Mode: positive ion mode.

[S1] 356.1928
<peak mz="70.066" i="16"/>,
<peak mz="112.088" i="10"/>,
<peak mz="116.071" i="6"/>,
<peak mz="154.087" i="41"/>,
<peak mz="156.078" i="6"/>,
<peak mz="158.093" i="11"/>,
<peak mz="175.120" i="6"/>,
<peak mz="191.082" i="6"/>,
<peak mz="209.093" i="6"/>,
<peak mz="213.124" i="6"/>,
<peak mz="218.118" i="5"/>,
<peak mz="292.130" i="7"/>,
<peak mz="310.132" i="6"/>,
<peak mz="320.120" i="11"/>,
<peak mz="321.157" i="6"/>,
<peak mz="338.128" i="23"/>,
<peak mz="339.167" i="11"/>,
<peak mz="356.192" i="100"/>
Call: Neutral losses: NH3 to 339.167, H2O + NH3 to 321.157. Small ions: 158.093 C6H12N3O2+, 156.078 C6H10N3O2+, 154.087 C8H12NO2+, 116.071 C5H10NO2+, 112.088 C5H10N3+, 70.066 C4H8N+. RT = 308 s

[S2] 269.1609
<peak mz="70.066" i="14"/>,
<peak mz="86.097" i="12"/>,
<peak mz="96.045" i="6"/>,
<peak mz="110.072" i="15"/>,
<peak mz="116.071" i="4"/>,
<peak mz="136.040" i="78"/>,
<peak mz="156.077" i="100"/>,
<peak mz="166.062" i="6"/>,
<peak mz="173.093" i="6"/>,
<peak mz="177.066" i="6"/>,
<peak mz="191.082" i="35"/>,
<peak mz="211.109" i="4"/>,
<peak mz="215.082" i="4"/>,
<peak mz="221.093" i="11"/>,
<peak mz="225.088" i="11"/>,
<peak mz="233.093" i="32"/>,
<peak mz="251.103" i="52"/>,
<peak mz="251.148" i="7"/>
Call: Tentative composition C12H21N4O3+. Another ion of the same compound would help confirm this. RT = 308 s.
Peak assignments: 70.066: C4H8N+ | 86.097: C5H12N+ | 96.045: C5H6NO+ | 110.072: C5H8N3+ | 116.071: C5H10NO2+ | 136.040: C7H6NO2+ | 156.077: C6H10N3O2+ | 166.062: C7H8N3O2+ | 173.093: C7H13N2O3+ | 177.066: C9H9N2O2+ | 191.082: C10H11N2O2+ | 211.109: C10H15N2O3+

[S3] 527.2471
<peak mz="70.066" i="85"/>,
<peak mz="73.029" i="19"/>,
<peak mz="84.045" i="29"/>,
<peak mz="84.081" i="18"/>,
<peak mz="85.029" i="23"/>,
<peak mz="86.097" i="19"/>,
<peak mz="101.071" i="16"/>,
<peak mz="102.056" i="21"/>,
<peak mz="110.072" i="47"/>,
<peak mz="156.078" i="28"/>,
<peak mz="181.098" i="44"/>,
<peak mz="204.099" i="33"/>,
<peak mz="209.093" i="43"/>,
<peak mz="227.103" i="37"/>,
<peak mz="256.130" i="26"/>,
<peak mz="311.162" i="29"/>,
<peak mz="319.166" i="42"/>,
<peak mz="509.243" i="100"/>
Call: Small ions: 110.072 C5H8N3+, 102.056 C4H8NO2+, 101.071 C4H9N2O+, 86.097 C5H12N+, 85.029 C4H5O2+, 84.081 C5H10N+, 84.045 C4H6NO+, 73.029 C3H5O2+, 70.066 C4H8N+. RT = 308 s

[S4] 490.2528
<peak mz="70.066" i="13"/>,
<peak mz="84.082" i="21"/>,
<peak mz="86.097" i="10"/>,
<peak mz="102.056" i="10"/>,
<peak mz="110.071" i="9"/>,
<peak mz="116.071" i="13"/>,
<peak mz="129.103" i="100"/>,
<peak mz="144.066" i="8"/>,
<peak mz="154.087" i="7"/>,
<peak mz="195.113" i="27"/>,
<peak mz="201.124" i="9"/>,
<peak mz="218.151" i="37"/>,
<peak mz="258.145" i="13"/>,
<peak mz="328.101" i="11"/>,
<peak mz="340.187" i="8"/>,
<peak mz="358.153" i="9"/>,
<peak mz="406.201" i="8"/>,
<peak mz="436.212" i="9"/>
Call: Small ions: 154.087 C8H12NO2+, 144.066 C6H10NO3+, 129.103 C6H13N2O+, 116.071 C5H10NO2+, 110.071 C5H8N3+, 102.056 C4H8NO2+, 86.097 C5H12N+, 84.082 C5H10N+, 70.066 C4H8N+. Candidate ion formulas, none certain: C25H36N3O7+, score 0.13. RT = 309 s

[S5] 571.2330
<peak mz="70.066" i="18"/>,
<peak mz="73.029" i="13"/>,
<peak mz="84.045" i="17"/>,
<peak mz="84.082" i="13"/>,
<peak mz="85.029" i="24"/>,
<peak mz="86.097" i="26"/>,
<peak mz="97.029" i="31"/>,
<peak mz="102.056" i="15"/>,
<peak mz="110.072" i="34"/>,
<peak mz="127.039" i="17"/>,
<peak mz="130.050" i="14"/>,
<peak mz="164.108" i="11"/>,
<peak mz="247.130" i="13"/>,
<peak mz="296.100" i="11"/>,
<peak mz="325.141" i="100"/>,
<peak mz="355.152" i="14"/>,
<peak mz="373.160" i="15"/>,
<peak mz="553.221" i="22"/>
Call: Neutral losses: C12H20O10 to 247.130. Small ions: 164.108 C10H14NO+, 130.050 C5H8NO3+, 127.039 C6H7O3+, 110.072 C5H8N3+, 102.056 C4H8NO2+, 97.029 C5H5O2+, 86.097 C5H12N+, 85.029 C4H5O2+, 84.082 C5H10N+, 84.045 C4H6NO+, 73.029 C3H5O2+, 70.066 C4H8N+. Candidate ion formulas, none certain: C27H35N6O6S+, score 0.15. RT = 308 s

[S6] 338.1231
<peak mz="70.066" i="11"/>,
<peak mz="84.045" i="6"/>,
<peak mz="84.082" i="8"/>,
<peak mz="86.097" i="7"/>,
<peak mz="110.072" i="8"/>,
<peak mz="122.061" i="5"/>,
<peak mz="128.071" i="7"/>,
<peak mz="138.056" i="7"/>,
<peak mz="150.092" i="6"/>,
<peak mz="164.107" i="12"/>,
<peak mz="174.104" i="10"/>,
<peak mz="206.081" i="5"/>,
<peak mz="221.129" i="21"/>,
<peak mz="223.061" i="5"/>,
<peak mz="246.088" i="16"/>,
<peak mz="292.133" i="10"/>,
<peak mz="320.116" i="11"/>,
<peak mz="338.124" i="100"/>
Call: Neutral losses: C5H8O4 to 206.081. Small ions: 174.104 C10H12N3+, 164.107 C10H14NO+, 150.092 C9H12NO+, 138.056 C7H8NO2+, 128.071 C6H10NO2+, 122.061 C7H8NO+, 110.072 C5H8N3+, 86.097 C5H12N+, 84.082 C5H10N+, 84.045 C4H6NO+, 70.066 C4H8N+. RT = 309 s

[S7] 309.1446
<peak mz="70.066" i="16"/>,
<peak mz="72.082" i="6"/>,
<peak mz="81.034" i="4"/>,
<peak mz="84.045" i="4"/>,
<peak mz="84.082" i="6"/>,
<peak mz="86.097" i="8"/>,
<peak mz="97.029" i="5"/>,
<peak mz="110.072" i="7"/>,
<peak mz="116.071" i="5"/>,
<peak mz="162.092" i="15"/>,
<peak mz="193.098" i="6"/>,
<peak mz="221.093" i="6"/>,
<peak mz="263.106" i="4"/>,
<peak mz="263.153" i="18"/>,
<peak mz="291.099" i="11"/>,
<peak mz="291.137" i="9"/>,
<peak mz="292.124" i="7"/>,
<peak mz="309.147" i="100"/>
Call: Tentative composition C15H21N2O5+. Another ion of the same compound would help confirm this. RT = 308 s.
Peak assignments: 70.066: C4H8N+ | 72.082: C4H10N+ | 81.034: C5H5O+ | 84.045: C4H6NO+ | 84.082: C5H10N+ | 86.097: C5H12N+ | 97.029: C5H5O2+ | 116.071: C5H10NO2+ | 162.092: C10H12NO+ | 193.098: C10H13N2O2+ | 221.093: C11H13N2O3+ | 309.147: C15H21N2O5+ (precursor)

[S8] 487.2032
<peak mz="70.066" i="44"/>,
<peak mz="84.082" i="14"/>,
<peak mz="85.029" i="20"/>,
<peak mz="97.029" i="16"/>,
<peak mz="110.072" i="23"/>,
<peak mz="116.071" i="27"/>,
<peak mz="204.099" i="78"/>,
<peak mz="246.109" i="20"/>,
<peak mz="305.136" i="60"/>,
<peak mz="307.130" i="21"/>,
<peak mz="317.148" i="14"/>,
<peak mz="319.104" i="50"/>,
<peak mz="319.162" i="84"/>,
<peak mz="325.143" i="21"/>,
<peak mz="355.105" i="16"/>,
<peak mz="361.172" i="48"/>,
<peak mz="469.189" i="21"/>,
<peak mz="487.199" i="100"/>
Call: Small ions: 116.071 C5H10NO2+, 110.072 C5H8N3+, 97.029 C5H5O2+, 85.029 C4H5O2+, 84.082 C5H10N+, 70.066 C4H8N+. Candidate ion formulas, none certain: C20H31N4O10+, score 0.34. RT = 309 s

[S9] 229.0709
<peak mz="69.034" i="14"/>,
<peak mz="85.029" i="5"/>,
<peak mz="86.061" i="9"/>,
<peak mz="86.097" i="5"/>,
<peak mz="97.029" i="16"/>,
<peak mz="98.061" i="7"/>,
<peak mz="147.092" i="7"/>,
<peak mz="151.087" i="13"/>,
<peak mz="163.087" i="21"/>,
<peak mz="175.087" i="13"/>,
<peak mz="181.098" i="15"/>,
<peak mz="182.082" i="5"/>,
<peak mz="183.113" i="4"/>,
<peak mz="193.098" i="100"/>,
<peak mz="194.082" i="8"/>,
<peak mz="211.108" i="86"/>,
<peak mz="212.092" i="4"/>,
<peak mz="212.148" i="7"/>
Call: Likely formula C10H13ClN2O2 ([M+H]+, ion C10H14ClN2O2+). RT = 308 s.
Peak assignments: 69.034: C4H5O+ | 85.029: C4H5O2+ | 86.061: C4H8NO+ | 86.097: C5H12N+ | 97.029: C5H5O2+ | 98.061: C5H8NO+ | 147.092: C9H11N2+ | 151.087: C8H11N2O+ | 163.087: C9H11N2O+ | 175.087: C10H11N2O+ | 181.098: C9H13N2O2+ | 193.098: C10H13N2O2+

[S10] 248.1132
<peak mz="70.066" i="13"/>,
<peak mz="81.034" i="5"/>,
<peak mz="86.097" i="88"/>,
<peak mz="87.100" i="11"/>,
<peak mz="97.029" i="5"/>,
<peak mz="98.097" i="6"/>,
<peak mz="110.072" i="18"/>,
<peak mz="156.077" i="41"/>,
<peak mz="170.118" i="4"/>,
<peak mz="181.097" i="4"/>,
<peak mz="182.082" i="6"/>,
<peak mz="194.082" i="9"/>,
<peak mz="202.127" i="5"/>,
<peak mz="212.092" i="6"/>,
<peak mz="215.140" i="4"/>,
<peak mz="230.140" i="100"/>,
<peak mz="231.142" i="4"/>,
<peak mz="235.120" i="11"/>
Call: Ion formula C10H18NO6+; adduct and structure open. Another ion of the same compound would help confirm this. RT = 309 s

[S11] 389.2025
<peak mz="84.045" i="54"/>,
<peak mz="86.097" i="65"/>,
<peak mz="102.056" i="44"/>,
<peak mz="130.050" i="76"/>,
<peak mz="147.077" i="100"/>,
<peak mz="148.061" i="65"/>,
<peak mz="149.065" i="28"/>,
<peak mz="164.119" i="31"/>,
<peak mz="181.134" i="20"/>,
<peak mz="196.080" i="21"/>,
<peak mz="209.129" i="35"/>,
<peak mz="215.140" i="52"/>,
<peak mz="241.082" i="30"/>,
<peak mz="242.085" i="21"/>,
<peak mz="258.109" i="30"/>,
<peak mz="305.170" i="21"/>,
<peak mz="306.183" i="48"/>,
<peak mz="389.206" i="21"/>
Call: Tentative composition C16H29N4O7+. RT = 308 s.
Ranked candidates for C16H28N4O7 [M+H]+: Ile-Glu-Gln, CCC(C)C(N)C(=O)NC(CCC(=O)O)C(=O)NC(CCC(N)=O)C(=O)O (15%) | Leu-Glu-Gln, CC(C)CC(N)C(=O)NC(CCC(=O)O)C(=O)NC(CCC(N)=O)C(=O)O (10%) | Glu-Gln-Leu, CC(C)CC(NC(=O)C(CCC(N)=O)NC(=O)C(N)CCC(=O)O)C(=O)O (6%) | Ile-Gln-Glu, CCC(C)C(N)C(=O)NC(CCC(N)=O)C(=O)NC(CCC(=O)O)C(=O)O (5%) | none of these (64%)
Peak assignments: 84.045: C4H6NO+ | 86.097: C5H12N+ | 102.056: C4H8NO2+ | 130.050: C5H8NO3+ | 147.077: C5H11N2O3+ | 148.061: C5H10NO4+ | 164.119: C9H14N3+ | 181.134: C10H17N2O+ | 209.129: C11H17N2O2+ | 215.140: C10H19N2O3+ | 241.082: C10H13N2O5+ | 258.109: C10H16N3O5+ | 389.206: C16H29N4O7+ (precursor)

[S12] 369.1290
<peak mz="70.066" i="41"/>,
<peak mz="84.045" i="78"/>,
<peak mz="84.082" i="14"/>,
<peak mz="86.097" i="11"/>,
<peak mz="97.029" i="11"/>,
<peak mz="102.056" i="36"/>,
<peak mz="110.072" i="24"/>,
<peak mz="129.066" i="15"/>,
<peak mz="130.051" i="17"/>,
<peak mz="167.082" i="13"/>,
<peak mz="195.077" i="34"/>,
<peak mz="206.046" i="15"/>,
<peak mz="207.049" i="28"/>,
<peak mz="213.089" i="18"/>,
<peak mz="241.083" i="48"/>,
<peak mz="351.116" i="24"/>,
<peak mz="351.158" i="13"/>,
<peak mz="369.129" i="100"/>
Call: Small ions: 167.082 C8H11N2O2+, 130.051 C5H8NO3+, 129.066 C5H9N2O2+, 110.072 C5H8N3+, 102.056 C4H8NO2+, 97.029 C5H5O2+, 86.097 C5H12N+, 84.082 C5H10N+, 84.045 C4H6NO+, 70.066 C4H8N+. RT = 308 s

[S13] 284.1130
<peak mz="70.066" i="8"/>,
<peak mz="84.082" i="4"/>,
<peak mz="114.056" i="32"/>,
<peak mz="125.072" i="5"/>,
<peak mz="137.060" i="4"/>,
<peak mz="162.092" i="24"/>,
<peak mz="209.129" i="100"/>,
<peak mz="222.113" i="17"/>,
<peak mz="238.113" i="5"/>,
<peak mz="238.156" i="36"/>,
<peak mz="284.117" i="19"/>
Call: Small ions: 125.072 C6H9N2O+, 114.056 C5H8NO2+, 70.066 C4H8N+. RT = 309 s

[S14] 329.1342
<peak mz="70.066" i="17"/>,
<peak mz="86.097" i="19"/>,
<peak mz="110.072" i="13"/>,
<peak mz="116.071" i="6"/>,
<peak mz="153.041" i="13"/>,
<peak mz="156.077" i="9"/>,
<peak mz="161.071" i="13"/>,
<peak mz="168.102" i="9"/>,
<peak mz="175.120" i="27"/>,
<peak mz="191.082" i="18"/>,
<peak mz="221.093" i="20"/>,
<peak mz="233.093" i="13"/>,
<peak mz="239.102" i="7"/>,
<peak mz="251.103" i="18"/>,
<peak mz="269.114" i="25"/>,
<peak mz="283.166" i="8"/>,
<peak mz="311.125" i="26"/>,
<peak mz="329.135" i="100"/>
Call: Likely formula C14H20N2O7 ([M+H]+, ion C14H21N2O7+). RT = 309 s.
Peak assignments: 70.066: C4H8N+ | 86.097: C5H12N+ | 116.071: C5H10NO2+ | 161.071: C9H9N2O+ | 168.102: C9H14NO2+ | 191.082: C10H11N2O2+ | 221.093: C11H13N2O3+ | 233.093: C12H13N2O3+ | 251.103: C12H15N2O4+ | 269.114: C12H17N2O5+ | 311.125: C14H19N2O6+ | 329.135: C14H21N2O7+ (precursor)

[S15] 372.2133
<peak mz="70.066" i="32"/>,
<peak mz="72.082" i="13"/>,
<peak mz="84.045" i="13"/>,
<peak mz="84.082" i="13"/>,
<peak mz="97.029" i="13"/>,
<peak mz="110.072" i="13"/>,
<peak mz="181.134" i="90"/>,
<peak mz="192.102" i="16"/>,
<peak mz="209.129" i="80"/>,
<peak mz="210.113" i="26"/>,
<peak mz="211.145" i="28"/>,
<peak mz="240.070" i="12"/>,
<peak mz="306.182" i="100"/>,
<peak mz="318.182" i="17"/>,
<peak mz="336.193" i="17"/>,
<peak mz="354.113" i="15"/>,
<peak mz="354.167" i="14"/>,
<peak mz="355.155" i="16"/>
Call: Tentative composition C17H30N3O6+. Another ion of the same compound would help confirm this. RT = 308 s.
Peak assignments: 70.066: C4H8N+ | 72.082: C4H10N+ | 84.045: C4H6NO+ | 84.082: C5H10N+ | 97.029: C5H5O2+ | 110.072: C5H8N3+ | 181.134: C10H17N2O+ | 192.102: C11H14NO2+ | 209.129: C11H17N2O2+ | 210.113: C11H16NO3+ | 211.145: C11H19N2O2+ | 306.182: C16H24N3O3+ | 318.182: C17H24N3O3+ | 336.193: C17H26N3O4+

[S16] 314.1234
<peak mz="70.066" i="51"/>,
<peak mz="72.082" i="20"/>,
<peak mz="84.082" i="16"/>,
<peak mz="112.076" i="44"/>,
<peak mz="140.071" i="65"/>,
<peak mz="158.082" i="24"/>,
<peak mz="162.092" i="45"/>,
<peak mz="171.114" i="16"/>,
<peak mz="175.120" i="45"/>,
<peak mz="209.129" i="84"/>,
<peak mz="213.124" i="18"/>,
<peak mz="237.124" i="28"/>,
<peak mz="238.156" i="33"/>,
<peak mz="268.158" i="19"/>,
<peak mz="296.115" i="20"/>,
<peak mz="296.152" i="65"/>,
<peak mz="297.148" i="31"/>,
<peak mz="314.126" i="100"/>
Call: Tentative composition C14H20NO7+. This scan alone may not settle the call. RT = 308 s

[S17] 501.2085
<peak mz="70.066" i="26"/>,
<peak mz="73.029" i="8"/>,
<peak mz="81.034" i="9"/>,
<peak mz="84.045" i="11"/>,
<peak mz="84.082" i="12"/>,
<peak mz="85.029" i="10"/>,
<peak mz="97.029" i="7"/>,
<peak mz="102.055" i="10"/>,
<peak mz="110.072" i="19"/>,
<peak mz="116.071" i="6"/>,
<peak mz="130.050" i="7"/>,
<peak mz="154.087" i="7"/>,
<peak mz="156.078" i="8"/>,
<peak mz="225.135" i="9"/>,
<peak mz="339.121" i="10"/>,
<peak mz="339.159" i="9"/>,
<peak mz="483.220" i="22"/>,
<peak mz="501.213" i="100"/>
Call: Small ions: 156.078 C6H10N3O2+, 154.087 C8H12NO2+, 130.050 C5H8NO3+, 116.071 C5H10NO2+, 110.072 C5H8N3+, 102.055 C4H8NO2+, 97.029 C5H5O2+, 85.029 C4H5O2+, 84.082 C5H10N+, 84.045 C4H6NO+, 81.034 C5H5O+, 73.029 C3H5O2+, 70.066 C4H8N+. RT = 308 s

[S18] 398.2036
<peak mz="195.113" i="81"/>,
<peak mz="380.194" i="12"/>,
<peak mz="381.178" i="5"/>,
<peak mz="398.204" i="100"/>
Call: Not annotated. RT = 309 s

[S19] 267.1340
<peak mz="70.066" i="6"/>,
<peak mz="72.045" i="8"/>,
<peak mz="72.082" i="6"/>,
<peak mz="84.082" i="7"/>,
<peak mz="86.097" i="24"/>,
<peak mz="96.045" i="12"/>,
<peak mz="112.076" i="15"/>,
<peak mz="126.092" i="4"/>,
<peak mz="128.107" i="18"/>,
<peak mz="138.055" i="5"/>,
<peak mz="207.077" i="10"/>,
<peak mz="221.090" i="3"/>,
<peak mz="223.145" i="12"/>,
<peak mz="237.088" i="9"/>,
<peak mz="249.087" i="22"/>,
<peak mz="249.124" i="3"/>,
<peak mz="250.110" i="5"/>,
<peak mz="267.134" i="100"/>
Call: Tentative composition C13H19N2O4+. RT = 308 s.
Peak assignments: 70.066: C4H8N+ | 72.045: C3H6NO+ | 72.082: C4H10N+ | 84.082: C5H10N+ | 86.097: C5H12N+ | 96.045: C5H6NO+ | 112.076: C6H10NO+ | 126.092: C7H12NO+ | 128.107: C7H14NO+ | 138.055: C7H8NO2+ | 207.077: C10H11N2O3+ | 223.145: C12H19N2O2+ | 237.088: C11H13N2O4+ | 249.124: C13H17N2O3+ | 267.134: C13H19N2O4+ (precursor)

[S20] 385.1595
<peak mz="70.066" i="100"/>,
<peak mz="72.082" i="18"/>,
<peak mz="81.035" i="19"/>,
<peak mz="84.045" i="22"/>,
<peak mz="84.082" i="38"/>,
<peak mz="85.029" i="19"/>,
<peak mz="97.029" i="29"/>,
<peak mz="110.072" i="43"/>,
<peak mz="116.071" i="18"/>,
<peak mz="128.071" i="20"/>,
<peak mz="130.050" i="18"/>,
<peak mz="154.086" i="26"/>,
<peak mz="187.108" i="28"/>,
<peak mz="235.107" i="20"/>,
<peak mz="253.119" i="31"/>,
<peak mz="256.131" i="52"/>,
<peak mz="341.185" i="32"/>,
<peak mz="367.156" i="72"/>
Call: Neutral losses: C5H8O4 to 253.119. Small ions: 130.050 C5H8NO3+, 128.071 C6H10NO2+, 116.071 C5H10NO2+, 110.072 C5H8N3+, 97.029 C5H5O2+, 85.029 C4H5O2+, 84.082 C5H10N+, 84.045 C4H6NO+, 81.035 C5H5O+, 72.082 C4H10N+, 70.066 C4H8N+. RT = 309 s

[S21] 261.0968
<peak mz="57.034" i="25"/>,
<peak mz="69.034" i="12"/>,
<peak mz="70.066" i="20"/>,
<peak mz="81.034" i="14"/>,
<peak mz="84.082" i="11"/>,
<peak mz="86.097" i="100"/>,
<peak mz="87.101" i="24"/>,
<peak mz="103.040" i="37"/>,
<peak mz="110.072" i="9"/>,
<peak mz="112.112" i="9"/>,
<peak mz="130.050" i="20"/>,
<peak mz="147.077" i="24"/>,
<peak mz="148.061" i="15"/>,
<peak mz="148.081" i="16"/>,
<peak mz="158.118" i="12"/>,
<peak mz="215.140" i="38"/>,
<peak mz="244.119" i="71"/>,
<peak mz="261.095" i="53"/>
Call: Neutral losses: C6H12O6 to 81.034. Small ions: 130.050 C5H8NO3+, 110.072 C5H8N3+, 103.040 C4H7O3+, 86.097 C5H12N+, 84.082 C5H10N+, 81.034 C5H5O+, 70.066 C4H8N+, 69.034 C4H5O+, 57.034 C3H5O+. RT = 309 s

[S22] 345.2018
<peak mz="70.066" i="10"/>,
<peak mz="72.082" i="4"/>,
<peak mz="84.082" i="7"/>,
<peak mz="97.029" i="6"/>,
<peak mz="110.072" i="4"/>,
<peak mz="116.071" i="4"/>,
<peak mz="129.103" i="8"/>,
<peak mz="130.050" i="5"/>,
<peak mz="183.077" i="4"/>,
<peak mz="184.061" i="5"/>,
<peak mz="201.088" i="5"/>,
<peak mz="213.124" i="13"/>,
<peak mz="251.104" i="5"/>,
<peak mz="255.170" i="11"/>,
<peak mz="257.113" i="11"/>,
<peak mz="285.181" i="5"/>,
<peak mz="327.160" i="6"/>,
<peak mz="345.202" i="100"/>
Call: Tentative composition C16H29N2O6+. This spectrum alone may not be enough to confirm it. RT = 309 s.
Peak assignments: 70.066: C4H8N+ | 72.082: C4H10N+ | 84.082: C5H10N+ | 97.029: C5H5O2+ | 116.071: C5H10NO2+ | 129.103: C6H13N2O+ | 130.050: C5H8NO3+ | 183.077: C8H11N2O3+ | 184.061: C8H10NO4+ | 201.088: C8H13N2O4+ | 213.124: C10H17N2O3+ | 257.113: C11H17N2O5+ | 285.181: C14H25N2O4+ | 345.202: C16H29N2O6+ (precursor)

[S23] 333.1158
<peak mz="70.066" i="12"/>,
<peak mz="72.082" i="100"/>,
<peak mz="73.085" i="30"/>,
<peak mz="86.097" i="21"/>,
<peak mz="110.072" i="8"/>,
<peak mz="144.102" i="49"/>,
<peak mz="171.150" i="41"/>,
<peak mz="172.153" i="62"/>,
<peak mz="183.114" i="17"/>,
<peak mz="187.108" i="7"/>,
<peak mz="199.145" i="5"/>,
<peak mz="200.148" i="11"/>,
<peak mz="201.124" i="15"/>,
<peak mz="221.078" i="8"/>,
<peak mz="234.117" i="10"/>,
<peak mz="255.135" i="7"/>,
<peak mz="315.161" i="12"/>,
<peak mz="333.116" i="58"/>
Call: Small ions: 144.102 C7H14NO2+, 110.072 C5H8N3+, 86.097 C5H12N+, 72.082 C4H10N+, 70.066 C4H8N+. RT = 309 s

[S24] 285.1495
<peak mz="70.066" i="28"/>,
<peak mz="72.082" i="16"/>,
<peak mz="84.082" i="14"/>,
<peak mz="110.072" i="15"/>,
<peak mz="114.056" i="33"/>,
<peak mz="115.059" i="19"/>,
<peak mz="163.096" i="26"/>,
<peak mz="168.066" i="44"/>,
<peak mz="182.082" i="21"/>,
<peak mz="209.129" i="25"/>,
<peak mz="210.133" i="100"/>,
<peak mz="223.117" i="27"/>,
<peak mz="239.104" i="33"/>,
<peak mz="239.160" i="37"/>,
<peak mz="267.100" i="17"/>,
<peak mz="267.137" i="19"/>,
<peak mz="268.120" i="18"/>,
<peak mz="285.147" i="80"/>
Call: Small ions: 110.072 C5H8N3+, 84.082 C5H10N+, 72.082 C4H10N+, 70.066 C4H8N+. RT = 309 s

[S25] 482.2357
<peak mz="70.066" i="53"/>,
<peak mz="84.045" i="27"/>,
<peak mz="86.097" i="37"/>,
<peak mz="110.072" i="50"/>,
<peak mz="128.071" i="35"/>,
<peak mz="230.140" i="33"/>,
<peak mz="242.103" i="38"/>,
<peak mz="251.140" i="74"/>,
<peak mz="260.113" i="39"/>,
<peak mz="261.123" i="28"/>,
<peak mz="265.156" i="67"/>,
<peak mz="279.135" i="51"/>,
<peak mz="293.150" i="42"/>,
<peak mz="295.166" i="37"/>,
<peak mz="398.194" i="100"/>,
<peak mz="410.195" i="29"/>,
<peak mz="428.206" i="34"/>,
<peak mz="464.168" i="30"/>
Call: Neutral losses: 3 H2O to 428.206. Small ions: 128.071 C6H10NO2+, 110.072 C5H8N3+, 86.097 C5H12N+, 84.045 C4H6NO+, 70.066 C4H8N+. RT = 308 s

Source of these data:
Source given for the study: cereal vinegar sediment (food)
Instrument: Q Exactive HF-X
Study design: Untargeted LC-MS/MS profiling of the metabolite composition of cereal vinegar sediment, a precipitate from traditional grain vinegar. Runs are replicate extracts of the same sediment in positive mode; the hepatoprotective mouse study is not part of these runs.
Sample: method: positive mode, HSS T3, Q Exactive HF-X; material: cereal vinegar sediment; extract: 80% methanol
Project: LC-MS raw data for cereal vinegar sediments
